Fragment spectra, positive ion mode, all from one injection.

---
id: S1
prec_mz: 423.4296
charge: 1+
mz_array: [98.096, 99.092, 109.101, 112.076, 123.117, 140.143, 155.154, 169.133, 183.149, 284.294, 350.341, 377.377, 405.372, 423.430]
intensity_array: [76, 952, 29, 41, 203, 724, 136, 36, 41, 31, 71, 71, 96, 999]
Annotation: Tentatively N-(2,2,6,6-tetramethylpiperidin-4-yl)octadecanamide, CCCCCCCCCCCCCCCCCC(=O)NC1CC(C)(C)NC(C)(C)C1 or a related isomer (C27H54N2O, [M+H]+). Estimated probability 0.65. Retention 2120 s.
Possible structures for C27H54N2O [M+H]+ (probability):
- N-(2,2,6,6-tetramethylpiperidin-4-yl)octadecanamide, CCCCCCCCCCCCCCCCCC(=O)NC1CC(C)(C)NC(C)(C)C1 0.65
- none of these 0.35
Annotated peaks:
- 423.430 = precursor
- 377.377 = C26H49O+
- 350.341 = C23H44NO+
- 183.149 = C10H19N2O+
- 155.154 = C9H19N2+
- 140.143 = C9H18N+
- 123.117 = C9H15+
- 112.076 = C6H10NO+
- 99.092 = C5H11N2+
- 98.096 = C6H12N+

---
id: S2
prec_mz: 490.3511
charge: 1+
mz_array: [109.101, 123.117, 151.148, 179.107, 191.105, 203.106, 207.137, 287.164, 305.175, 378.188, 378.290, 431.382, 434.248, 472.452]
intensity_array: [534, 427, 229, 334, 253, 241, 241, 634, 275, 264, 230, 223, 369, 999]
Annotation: Best ion formula, uncertain: C29H48NO5+. A better scan would help confirm this. Estimated probability 0.72. Retention 2121 s.
Annotated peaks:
- 378.290 = C27H38O+•
- 305.175 = C18H25O4+
- 287.164 = C18H23O3+
- 207.137 = C13H19O2+
- 203.106 = C13H15O2+
- 191.105 = C12H15O2+
- 179.107 = C11H15O2+
- 151.148 = C11H19+
- 123.117 = C9H15+
- 109.101 = C8H13+

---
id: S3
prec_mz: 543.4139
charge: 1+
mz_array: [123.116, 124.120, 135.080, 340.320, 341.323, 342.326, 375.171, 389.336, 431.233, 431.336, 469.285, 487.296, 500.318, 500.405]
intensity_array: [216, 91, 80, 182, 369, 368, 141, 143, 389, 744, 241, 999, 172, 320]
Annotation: Low-mass fragments fit 123.116 C9H15+. Retention 2122 s.

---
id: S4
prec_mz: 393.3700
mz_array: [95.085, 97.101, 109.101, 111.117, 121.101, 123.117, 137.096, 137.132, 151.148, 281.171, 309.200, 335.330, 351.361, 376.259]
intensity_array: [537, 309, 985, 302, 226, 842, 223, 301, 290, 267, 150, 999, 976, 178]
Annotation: Neutral losses: C2H2O to 351.361. Ranked ion formulas (unconfirmed): C26H49O2+ (82% of fragment height). Assuming C26H49O2+: fragments: 351.361 C24H47O+, 335.330 C23H43O+, 151.148 C11H19+, 137.132 C10H17+, 137.096 C9H13O+, 123.117 C9H15+, 121.101 C9H13+, 111.117 C8H15+, 109.101 C8H13+, 97.101 C7H13+, 95.085 C7H11+. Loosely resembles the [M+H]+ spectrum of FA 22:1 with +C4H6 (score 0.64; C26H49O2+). Retention 2124 s.

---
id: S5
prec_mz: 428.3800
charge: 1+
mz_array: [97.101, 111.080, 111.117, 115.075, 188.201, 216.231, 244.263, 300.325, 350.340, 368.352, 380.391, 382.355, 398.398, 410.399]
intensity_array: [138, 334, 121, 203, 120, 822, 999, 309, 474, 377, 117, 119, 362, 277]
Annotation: Low-mass fragments fit 111.117 C8H15+, 97.101 C7H13+. Retention 2128 s.

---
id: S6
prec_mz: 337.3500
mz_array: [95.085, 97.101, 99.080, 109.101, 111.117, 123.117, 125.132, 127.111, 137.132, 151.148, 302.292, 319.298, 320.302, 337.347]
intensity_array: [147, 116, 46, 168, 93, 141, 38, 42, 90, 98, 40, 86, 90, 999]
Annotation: Low-mass fragments fit 137.132 C10H17+, 125.132 C9H17+, 123.117 C9H15+, 111.117 C8H15+, 109.101 C8H13+, 97.101 C7H13+, 95.085 C7H11+. Retention 2128 s.

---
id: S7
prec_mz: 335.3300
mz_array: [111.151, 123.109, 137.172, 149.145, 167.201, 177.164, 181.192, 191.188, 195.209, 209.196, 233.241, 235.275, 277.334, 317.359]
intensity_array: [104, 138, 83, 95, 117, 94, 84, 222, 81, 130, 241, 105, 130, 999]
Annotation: Composition C23H43O+; not identified further. A better scan would help confirm this. Some main peaks are unassigned, so the spectrum may be mixed. Retention 2131 s.

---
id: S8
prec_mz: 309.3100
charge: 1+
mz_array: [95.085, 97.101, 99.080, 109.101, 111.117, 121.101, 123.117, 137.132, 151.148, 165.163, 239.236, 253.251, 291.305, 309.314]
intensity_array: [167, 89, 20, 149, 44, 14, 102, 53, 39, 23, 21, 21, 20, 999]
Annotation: Low-mass fragments fit 109.101 C8H13+, 97.101 C7H13+, 95.085 C7H11+. Retention 2134 s.

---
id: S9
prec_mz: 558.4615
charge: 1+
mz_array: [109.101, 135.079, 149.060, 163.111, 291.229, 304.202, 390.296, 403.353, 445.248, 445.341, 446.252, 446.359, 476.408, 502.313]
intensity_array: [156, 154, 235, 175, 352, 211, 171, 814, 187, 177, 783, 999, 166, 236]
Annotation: Low-mass fragments fit 109.101 C8H13+. Retention 2136 s.

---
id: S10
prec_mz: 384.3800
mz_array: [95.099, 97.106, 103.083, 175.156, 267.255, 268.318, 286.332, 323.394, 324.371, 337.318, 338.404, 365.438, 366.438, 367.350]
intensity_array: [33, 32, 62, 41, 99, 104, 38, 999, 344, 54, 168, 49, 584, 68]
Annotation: Best ion formula, uncertain: C24H50NO2+. A better scan would help confirm this. Some main peaks are unassigned, so the spectrum may be mixed. Retention 2138 s.

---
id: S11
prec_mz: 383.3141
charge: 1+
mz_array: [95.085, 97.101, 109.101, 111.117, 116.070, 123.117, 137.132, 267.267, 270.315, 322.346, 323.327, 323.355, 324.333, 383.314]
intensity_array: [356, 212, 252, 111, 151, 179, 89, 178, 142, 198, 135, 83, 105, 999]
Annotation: Best ion formula, uncertain: C23H43O4+. Estimated probability 0.56. Retention 2140 s.
Annotated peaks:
- 383.314 = precursor
- 267.267 = C18H35O+
- 137.132 = C10H17+
- 123.117 = C9H15+
- 111.117 = C8H15+
- 109.101 = C8H13+
- 97.101 = C7H13+
- 95.085 = C7H11+

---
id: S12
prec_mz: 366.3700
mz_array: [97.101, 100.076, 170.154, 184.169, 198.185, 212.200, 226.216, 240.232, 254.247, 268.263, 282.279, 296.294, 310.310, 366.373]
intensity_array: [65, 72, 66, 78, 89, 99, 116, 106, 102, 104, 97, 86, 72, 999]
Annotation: Tentatively N-pentylnonadec-9-enamide, CCCCCCCCCC=CCCCCCCCC(=O)NCCCCC or a related isomer (C24H47NO, [M+H]+). Likely class: Fatty Acyls. Estimated probability 0.52. Retention 2141 s.
Annotated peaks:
- 366.373 = precursor
- 310.310 = C20H40NO+
- 296.294 = C19H38NO+
- 282.279 = C18H36NO+
- 268.263 = C17H34NO+
- 254.247 = C16H32NO+
- 240.232 = C15H30NO+
- 226.216 = C14H28NO+
- 212.200 = C13H26NO+
- 198.185 = C12H24NO+
- 184.169 = C11H22NO+
- 170.154 = C10H20NO+
- 100.076 = C5H10NO+
- 97.101 = C7H13+

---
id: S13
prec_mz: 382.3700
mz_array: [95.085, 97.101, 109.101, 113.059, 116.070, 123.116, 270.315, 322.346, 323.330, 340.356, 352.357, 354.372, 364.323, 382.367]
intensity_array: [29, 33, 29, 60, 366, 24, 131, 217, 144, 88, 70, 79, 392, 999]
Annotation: Low-mass fragments fit 123.116 C9H15+, 116.070 C5H10NO2+, 109.101 C8H13+, 97.101 C7H13+, 95.085 C7H11+. Retention 2144 s.

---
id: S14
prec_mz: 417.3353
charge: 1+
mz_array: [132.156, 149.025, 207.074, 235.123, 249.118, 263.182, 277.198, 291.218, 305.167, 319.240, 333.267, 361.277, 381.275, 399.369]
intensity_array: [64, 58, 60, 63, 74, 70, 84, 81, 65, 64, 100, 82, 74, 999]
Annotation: Composition C27H45O3+; not identified further. A better scan would help confirm this. Some main peaks are unassigned, so the spectrum may be mixed. Retention 2147 s.

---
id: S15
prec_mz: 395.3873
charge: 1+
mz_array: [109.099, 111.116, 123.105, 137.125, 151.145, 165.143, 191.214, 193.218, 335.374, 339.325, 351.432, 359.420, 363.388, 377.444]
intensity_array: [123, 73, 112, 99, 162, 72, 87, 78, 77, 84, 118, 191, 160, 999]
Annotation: Composition C26H51O2+; not identified further. A better scan would help confirm this. Some main peaks are unassigned, so the spectrum may be mixed. Retention 2151 s.

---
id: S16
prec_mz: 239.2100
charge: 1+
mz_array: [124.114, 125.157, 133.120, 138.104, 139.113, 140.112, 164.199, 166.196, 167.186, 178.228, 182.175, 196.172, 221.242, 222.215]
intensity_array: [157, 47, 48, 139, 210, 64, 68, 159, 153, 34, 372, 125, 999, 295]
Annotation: Composition C14H27N2O+; not identified further. A better scan would help confirm this. Some main peaks are unassigned, so the spectrum may be mixed. Retention 2151 s.

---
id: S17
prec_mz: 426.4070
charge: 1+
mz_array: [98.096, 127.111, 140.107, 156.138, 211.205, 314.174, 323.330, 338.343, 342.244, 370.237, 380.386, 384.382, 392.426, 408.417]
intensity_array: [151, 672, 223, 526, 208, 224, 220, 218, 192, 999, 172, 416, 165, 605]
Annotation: Low-mass fragments fit 140.107 C8H14NO+, 98.096 C6H12N+. Retention 2154 s.

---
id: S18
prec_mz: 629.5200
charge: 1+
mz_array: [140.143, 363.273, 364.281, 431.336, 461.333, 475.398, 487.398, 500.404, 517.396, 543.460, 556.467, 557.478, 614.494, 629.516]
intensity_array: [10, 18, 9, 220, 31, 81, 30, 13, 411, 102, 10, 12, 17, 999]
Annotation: Reads as inorganic or metal-containing ion. A better scan would help confirm this. Estimated probability 0.78. Retention 2156 s.

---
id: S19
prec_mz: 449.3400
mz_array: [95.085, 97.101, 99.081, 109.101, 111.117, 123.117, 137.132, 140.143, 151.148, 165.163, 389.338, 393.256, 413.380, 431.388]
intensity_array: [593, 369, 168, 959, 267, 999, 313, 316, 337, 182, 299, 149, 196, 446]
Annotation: Low-mass fragments fit 165.163 C12H21+, 151.148 C11H19+, 140.143 C9H18N+, 137.132 C10H17+, 123.117 C9H15+, 111.117 C8H15+, 109.101 C8H13+, 99.081 C6H11O+, 97.101 C7H13+, 95.085 C7H11+. Retention 2156 s.

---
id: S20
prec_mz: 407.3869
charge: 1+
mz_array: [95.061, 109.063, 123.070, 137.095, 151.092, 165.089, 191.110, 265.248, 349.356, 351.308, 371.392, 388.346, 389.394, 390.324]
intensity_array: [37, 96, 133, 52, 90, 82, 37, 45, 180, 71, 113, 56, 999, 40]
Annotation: Composition C27H51O2+; not identified further. A better scan would help confirm this. Some main peaks are unassigned, so the spectrum may be mixed. Retention 2158 s.

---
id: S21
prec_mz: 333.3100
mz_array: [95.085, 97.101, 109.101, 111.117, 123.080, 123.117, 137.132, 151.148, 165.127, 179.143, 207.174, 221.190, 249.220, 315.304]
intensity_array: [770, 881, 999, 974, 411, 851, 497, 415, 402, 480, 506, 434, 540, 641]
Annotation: Low-mass fragments fit 123.117 C9H15+, 111.117 C8H15+, 109.101 C8H13+, 97.101 C7H13+, 95.085 C7H11+. Ranked ion formulas (unconfirmed): C18H41N2O3+ (72% of fragment height). Retention 2164 s.

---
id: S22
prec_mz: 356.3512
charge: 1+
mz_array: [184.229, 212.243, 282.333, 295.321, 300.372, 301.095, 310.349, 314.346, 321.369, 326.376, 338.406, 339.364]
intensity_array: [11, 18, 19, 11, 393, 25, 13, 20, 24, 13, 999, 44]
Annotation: Best ion formula, uncertain: C22H46NO2+. Some main peaks are unassigned, so the spectrum may be mixed. Retention 2168 s.

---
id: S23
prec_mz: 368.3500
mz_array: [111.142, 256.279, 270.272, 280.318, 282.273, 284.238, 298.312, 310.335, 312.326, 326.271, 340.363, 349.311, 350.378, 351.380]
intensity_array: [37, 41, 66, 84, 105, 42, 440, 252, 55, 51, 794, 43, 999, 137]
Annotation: Best ion formula, uncertain: C23H46NO2+. A better scan would help confirm this. Some main peaks are unassigned, so the spectrum may be mixed. Retention 2175 s.

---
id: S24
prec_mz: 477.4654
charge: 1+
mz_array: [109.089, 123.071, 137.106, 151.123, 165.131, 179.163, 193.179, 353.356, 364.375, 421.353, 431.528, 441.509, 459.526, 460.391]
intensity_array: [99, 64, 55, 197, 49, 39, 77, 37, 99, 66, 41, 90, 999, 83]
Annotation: Low-mass fragments fit 151.123 C9H15N2+, 137.106 C8H13N2+. Retention 2185 s.

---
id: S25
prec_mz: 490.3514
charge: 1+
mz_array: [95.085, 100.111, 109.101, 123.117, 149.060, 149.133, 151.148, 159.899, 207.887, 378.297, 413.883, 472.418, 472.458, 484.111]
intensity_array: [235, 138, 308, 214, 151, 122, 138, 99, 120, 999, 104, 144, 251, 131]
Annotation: Best ion formula, uncertain: C29H48NO5+. Estimated probability 0.57. Retention 2187 s.
Annotated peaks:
- 378.297 = C23H40NO3+
- 151.148 = C11H19+
- 149.133 = C11H17+
- 149.060 = C9H9O2+
- 123.117 = C9H15+
- 109.101 = C8H13+
- 100.111 = C6H14N+
- 95.085 = C7H11+

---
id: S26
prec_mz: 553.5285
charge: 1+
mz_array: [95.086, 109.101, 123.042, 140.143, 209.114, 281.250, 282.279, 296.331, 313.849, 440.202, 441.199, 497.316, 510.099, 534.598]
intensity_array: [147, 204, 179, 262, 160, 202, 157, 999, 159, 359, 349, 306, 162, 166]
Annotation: Low-mass fragments fit 140.143 C9H18N+, 109.101 C8H13+, 95.086 C7H11+. Retention 2193 s.

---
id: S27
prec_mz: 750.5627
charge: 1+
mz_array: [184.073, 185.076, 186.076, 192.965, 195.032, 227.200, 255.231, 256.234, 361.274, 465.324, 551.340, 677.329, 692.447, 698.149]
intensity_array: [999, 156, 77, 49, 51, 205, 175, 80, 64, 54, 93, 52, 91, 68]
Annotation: Tentatively the lipid PS O-34:0 (C40H80NO9P, [M+H]+). Estimated probability 0.51. Retention 2204 s.
Annotated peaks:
- 361.274 = C23H37O3+
- 255.231 = C16H31O2+
- 227.200 = C14H27O2+
- 184.073 = C5H15NO4P+

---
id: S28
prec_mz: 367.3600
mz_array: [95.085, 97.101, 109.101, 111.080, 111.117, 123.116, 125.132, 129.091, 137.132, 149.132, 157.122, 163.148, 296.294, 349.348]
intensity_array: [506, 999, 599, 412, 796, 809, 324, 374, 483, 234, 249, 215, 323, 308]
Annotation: Low-mass fragments fit 163.148 C12H19+, 149.132 C11H17+, 137.132 C10H17+, 125.132 C9H17+, 123.116 C9H15+, 111.117 C8H15+, 109.101 C8H13+, 97.101 C7H13+, 95.085 C7H11+. Retention 2210 s.

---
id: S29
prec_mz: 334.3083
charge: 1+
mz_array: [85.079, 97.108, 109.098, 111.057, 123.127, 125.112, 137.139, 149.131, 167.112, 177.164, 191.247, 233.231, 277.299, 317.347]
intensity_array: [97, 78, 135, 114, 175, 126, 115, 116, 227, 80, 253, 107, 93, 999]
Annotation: Best ion formula, uncertain: C22H40NO+. A better scan would help confirm this. Some main peaks are unassigned, so the spectrum may be mixed. Retention 2214 s.

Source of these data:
Species: Homo sapiens
Instrument: LTQ Orbitrap Velos
Preparation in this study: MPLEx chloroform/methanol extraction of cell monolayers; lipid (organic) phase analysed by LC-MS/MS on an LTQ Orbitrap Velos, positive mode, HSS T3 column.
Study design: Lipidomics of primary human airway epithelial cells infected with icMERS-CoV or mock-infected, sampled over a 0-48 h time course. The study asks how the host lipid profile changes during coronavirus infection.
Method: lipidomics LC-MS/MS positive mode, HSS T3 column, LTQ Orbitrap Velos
Treatment: mock infection
Time: 0 h
Material: primary human airway epithelial cells
Project: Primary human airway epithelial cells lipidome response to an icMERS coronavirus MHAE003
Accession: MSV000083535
